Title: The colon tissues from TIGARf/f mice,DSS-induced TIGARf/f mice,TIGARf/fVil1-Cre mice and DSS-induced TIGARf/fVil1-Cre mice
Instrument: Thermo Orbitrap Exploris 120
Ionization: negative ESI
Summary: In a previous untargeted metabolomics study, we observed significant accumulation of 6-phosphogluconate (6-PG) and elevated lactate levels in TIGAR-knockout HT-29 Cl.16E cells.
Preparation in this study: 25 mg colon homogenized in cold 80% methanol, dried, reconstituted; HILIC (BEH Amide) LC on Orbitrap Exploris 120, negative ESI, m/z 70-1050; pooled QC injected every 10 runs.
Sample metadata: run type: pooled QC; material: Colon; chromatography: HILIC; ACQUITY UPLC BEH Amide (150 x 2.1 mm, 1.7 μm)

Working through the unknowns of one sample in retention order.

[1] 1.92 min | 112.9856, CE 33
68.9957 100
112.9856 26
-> C2F3O2-; most likely C2HF3O2 as [M-H]-. No structure assigned. A better scan would help confirm this. (p = 0.83).
Fragment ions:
68.9957 CF3- (loss of CO2)
112.9856 C2F3O2- (precursor)
Ranked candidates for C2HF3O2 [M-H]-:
Trifluoroacetic acid, O=C(O)C(F)(F)F 34%
2,2-difluoro-2-hydroxyacetyl fluoride, O=C(F)C(O)(F)F 4%
not listed 62%

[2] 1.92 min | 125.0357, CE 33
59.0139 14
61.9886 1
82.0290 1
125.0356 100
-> Best ion formula, uncertain: C5H5N2O2-. (p = 0.64).
Fragment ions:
59.0139 C2H3O2- (loss of C3H2N2)
82.0290 C4H4NO- (loss of HNCO)
125.0356 C5H5N2O2- (precursor)

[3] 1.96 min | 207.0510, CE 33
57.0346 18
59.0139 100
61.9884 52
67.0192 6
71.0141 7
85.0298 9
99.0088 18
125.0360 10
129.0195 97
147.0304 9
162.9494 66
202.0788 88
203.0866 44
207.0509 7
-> Ion formula C7H11O7-; adduct and structure open.

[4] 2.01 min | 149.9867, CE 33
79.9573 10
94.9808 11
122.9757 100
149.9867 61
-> C3H4NO4S-; most likely C3H5NO4S as [M-H]-. No structure assigned. (p = 0.86).
Fragment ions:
94.9808 CH3O3S- (loss of C2HNO)
122.9757 C2H3O4S- (loss of HCN)
149.9867 C3H4NO4S- (precursor)

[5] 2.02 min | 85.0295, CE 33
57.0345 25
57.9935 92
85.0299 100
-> C4H5O2-; most likely C4H6O2 as [M-H]-. No structure assigned. The spectrum may be mixed.

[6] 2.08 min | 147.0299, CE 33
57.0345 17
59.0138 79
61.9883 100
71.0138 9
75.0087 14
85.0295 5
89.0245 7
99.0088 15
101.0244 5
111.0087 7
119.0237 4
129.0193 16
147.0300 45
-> Ion formula C5H7O5-; adduct and structure open. (p = 1.00).
Fragment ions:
57.0345 C3H5O- (loss of C2H2O4)
59.0138 C2H3O2- (loss of C3H4O3)
71.0138 C3H3O2- (loss of C2H4O3)
75.0087 C2H3O3- (loss of C3H4O2)
85.0295 C4H5O2- (loss of CH2O3)
89.0245 C3H5O3- (loss of C2H2O2)
99.0088 C4H3O3- (loss of CH4O2)
101.0244 C4H5O3- (loss of CH2O2)
111.0087 C5H3O3- (loss of 2 H2O)
129.0193 C5H5O4- (loss of H2O)
147.0300 C5H7O5- (precursor)

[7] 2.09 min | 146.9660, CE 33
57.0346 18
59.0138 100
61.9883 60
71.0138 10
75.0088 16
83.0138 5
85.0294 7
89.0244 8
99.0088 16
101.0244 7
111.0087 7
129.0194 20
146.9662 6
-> No confident formula. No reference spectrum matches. The spectrum may be mixed.

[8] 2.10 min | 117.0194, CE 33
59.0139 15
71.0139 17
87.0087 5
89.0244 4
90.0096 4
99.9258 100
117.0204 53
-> Ion formula C4H5O4-; adduct and structure open. The spectrum may be mixed.

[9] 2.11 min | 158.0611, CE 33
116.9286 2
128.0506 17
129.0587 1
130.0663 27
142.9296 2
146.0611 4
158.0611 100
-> [M-H]- of C10H9NO; a weak lead is Indole-3-acetaldehyde, O=CCc1c[nH]c2ccccc12 or something close to it. (p = 0.63).
Fragment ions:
128.0506 C9H6N- (loss of CH2O)
130.0663 C9H8N- (loss of CO)
158.0611 C10H8NO- (precursor)
Ranked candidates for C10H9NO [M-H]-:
Indole-3-acetaldehyde, O=CCc1c[nH]c2ccccc12 47%
not listed 53%

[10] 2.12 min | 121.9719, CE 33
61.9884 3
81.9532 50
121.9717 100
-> Reads as inorganic or metal-containing ion. (p = 0.80)

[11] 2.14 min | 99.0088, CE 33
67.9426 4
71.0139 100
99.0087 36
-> C4H3O3-; most likely C4H4O3 as [M-H]-. No structure assigned. A better scan would help confirm this. (p = 0.78).
Fragment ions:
71.0139 C3H3O2- (loss of CO)
99.0087 C4H3O3- (precursor)
Ranked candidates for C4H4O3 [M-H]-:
2-(hydroxymethylidene)propanedial, O=CC(C=O)=CO 15%
not listed 85%

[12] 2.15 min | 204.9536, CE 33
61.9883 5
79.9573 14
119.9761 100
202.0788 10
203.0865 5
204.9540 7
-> Reads as inorganic or metal-containing ion. (p = 0.80)

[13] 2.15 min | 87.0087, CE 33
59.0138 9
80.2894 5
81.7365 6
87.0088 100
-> Best ion formula, uncertain: C3H3O3-. Another ion of the same compound would help confirm this.

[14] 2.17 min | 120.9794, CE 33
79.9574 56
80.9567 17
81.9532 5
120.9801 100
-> C2H2NO3S-; most likely C2H3NO3S as [M-H]-. No structure assigned. The selected precursor is its M+1 isotope peak. (p = 0.92)

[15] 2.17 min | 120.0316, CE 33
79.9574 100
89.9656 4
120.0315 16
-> Best ion formula, uncertain: C4H2N5-. The spectrum may be mixed.

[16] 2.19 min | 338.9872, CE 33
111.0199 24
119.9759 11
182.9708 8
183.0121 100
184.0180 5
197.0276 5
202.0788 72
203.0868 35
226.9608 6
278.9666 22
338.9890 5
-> Small ions: 111.0199 C4H3N2O2-. No confident formula. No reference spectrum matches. The spectrum may be mixed.
